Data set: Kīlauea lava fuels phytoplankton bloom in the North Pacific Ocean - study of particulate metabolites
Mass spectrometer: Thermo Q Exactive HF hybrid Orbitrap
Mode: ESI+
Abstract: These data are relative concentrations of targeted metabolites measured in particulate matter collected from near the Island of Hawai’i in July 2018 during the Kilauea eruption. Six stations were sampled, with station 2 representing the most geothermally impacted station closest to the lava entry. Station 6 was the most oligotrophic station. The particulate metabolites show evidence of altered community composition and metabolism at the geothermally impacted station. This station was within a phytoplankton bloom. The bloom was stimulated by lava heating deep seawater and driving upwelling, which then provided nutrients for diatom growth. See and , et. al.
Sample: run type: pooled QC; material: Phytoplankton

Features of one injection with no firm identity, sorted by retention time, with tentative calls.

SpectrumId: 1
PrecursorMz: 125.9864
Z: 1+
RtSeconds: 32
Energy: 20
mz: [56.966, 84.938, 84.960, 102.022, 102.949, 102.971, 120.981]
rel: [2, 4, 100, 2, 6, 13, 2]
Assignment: Likely calcium adduct ion: CaC3H4NO2+. Confidence 0.65.

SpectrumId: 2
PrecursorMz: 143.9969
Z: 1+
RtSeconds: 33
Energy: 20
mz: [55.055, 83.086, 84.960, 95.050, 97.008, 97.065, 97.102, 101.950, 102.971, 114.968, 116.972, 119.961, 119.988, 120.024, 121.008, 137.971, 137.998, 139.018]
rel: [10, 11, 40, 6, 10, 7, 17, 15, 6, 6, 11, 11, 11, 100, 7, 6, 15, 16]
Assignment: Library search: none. Formula: undetermined. Precursor loses C3H6 to 101.950.

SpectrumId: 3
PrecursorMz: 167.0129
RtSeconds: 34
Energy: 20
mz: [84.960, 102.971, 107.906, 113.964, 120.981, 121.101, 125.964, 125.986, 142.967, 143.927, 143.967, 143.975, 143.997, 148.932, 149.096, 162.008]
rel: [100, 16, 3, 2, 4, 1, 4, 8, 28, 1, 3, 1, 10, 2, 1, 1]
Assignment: Reads as inorganic or metal-containing ion. Confidence 0.80.

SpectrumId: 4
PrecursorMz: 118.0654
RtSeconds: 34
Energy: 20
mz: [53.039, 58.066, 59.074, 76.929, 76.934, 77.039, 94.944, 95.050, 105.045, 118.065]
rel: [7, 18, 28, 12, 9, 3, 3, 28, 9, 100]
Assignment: Fragment formulas: 77.039 C6H5+, 53.039 C4H5+. The ion is C8H8N+. The spectrum may be mixed.

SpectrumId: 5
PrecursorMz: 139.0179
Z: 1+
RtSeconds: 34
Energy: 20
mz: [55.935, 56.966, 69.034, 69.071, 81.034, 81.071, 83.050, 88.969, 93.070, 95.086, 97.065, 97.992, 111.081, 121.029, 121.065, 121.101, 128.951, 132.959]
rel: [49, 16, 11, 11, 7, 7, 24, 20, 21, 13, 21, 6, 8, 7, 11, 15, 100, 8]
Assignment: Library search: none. Formula: undetermined.

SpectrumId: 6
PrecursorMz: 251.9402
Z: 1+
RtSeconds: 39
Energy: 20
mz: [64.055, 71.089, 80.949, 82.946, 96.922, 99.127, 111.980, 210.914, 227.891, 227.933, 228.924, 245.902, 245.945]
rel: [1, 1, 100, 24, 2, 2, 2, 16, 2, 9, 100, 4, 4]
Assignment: Reads as inorganic or metal-containing ion. Confidence 0.80.

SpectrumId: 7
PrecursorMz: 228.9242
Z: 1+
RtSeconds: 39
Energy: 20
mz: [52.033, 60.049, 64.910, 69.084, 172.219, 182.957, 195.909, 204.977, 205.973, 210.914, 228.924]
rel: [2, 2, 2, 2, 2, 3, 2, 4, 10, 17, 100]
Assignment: Reads as inorganic or metal-containing ion. Confidence 0.65.

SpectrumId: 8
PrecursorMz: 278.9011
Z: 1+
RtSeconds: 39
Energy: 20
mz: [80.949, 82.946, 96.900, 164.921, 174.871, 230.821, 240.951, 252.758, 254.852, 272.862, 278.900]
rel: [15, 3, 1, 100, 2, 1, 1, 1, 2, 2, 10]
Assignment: Reads as inorganic or metal-containing ion. Confidence 0.80.
